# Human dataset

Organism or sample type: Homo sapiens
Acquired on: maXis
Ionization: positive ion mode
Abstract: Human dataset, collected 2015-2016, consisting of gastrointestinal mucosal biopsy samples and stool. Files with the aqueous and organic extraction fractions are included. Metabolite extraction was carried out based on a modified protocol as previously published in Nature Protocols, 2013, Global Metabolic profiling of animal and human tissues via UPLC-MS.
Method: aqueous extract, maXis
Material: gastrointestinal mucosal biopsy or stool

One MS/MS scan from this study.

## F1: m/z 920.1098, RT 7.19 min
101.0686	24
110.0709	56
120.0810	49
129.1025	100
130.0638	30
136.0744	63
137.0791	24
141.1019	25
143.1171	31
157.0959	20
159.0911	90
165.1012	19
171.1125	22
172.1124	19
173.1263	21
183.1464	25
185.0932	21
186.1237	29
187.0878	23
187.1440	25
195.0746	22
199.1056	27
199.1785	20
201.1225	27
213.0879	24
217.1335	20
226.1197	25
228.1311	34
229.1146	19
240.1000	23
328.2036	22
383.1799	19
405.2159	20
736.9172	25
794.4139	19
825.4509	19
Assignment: Fragments with one fitting formula: 172.1124 C12H14N+.
